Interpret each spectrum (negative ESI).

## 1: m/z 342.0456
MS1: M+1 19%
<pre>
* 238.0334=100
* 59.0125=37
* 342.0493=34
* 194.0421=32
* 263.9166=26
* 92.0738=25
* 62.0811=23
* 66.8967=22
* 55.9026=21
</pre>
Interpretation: Composition C11H13NNaO10-; not identified further. Another ion of the same compound would help confirm this. Elutes at 51 s. Energy setting: 24.

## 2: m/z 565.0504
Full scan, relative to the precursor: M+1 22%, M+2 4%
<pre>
* 323.0297=100
* 565.0509=23 = C15H23N2O17P2- precursor
* 78.9578=14
* 324.0309=11
* 241.0127=10 = C6H10O8P-
* 96.9683=8
* 384.9870=8
* 92.0764=7
* 211.0012=5 = C5H8O7P-
* 351.8455=5
* 92.0714=5 = C3H10NO2-
* 431.7811=5
* 59.0129=4
* 59.0331=4
</pre>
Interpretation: [M-H]- of C15H24N2O17P2; probably Uridine diphosphate glucose, O=c1nc(O)ccn1C1OC(COP(=O)(O)OP(=O)(O)OC2OC(CO)C(O)C(O)C2O)C(O)C1O or a near isomer. Class: Pyrimidine nucleotides. Estimated probability 0.85. Elutes at 52 s. Energy setting: 24.
Chance of each structure for C15H24N2O17P2 [M-H]-: Uridine diphosphate glucose, O=c1nc(O)ccn1C1OC(COP(=O)(O)OP(=O)(O)OC2OC(CO)C(O)C(O)C2O)C(O)C1O 85%; something else 15%

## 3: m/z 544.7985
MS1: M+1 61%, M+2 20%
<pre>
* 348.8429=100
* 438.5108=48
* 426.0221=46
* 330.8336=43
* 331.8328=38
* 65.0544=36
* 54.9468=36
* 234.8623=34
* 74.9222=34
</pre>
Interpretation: Reads as inorganic or metal-containing ion. Estimated probability 0.65. Elutes at 60 s. Energy setting: 24.

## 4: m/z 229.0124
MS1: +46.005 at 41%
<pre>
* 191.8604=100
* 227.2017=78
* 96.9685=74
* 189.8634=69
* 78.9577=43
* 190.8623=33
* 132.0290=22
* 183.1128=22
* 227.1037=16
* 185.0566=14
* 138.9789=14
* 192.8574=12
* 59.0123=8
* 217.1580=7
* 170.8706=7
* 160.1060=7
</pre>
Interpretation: Composition C5H10O8P-; not identified further. This scan alone may not settle the call. Some main peaks are unassigned, so the spectrum may be mixed. Elutes at 60 s. Energy setting: 24.

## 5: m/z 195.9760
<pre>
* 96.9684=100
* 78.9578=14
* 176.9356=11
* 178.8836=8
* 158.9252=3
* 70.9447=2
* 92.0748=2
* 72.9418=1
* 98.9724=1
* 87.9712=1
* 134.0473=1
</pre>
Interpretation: Reads as inorganic or metal-containing ion. Estimated probability 0.80. Elutes at 62 s. Energy setting: 24.

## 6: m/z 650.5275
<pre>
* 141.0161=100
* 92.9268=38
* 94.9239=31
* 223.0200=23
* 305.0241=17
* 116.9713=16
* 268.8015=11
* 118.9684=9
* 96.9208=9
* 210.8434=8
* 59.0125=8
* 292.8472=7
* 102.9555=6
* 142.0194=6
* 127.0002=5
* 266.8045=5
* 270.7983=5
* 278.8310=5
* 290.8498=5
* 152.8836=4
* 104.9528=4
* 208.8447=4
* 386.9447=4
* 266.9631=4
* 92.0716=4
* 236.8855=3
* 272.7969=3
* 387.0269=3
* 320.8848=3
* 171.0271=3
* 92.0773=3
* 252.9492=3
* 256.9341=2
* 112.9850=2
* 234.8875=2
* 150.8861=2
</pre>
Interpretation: Reads as inorganic or metal-containing ion. Estimated probability 0.65. The spectrum may be mixed. Elutes at 65 s. Energy setting: 24.

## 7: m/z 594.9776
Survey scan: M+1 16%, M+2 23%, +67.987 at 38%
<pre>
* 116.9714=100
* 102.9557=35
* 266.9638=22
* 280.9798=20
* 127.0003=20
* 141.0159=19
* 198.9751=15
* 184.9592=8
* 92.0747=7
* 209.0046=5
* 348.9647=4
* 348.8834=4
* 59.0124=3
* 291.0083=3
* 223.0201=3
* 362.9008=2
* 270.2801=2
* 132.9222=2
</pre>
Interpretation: Reads as inorganic or metal-containing ion. Estimated probability 0.80. Elutes at 72 s. Energy setting: 24.

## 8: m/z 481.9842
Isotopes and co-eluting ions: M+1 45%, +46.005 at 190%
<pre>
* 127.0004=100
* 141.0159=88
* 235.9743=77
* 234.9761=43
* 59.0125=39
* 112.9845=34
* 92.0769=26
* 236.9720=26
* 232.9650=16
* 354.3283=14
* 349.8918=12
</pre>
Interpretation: Not annotated. Elutes at 73 s. Energy setting: 24.

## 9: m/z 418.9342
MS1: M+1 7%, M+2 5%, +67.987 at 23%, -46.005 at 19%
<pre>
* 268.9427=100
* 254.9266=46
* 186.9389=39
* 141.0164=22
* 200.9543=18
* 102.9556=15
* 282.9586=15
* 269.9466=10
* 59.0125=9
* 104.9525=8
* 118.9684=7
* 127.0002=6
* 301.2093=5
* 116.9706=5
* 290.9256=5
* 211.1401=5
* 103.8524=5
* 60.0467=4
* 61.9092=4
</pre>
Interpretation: Reads as inorganic or metal-containing ion. Estimated probability 0.80. Elutes at 75 s. Energy setting: 24.

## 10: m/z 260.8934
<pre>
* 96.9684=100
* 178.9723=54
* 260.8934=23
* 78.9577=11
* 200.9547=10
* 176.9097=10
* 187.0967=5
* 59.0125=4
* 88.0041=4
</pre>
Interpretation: Reads as inorganic or metal-containing ion. Estimated probability 0.80. The spectrum may be mixed. Elutes at 79 s. Energy setting: 24.

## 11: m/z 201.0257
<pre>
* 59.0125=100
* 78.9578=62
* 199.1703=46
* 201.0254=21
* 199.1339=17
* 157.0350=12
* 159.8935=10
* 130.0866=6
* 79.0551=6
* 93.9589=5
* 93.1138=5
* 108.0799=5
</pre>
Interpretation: Unknown. The spectrum may be mixed. Elutes at 81 s. Energy setting: 24.

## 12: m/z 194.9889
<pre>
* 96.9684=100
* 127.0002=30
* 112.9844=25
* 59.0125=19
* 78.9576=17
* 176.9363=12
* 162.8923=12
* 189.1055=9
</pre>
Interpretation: Reads as inorganic or metal-containing ion. Estimated probability 0.80. The spectrum may be mixed. Elutes at 83 s. Energy setting: 24.

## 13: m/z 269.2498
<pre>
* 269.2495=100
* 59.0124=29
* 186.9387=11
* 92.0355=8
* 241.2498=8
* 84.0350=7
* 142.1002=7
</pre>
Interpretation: Composition C17H33O2-; not identified further. This scan alone may not settle the call. The spectrum may be mixed. Elutes at 113 s. Energy setting: 24.

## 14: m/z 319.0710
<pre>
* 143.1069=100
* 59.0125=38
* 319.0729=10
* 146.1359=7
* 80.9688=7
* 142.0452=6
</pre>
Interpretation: Tentative formulas, best first: C14H15N4OS2- 0.28. Elutes at 162 s. Energy setting: 24.

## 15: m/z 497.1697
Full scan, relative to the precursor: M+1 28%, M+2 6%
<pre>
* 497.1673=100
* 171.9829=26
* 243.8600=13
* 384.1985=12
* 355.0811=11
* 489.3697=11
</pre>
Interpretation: Tentative composition C24H33O7S2-. Elutes at 225 s. Energy setting: 24.

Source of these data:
Organism or sample type: Homo sapiens
Mass spectrometer: Thermo Q Exactive Orbitrap
Sample: material: cultured cells; strain: mobilized peripheral blood CD34+ cells; chromatography: Reversed phase; ACQUITY UPLC HSS T3 (150 x 2.1mm,1.8um); group: mPB-CD34+
Project: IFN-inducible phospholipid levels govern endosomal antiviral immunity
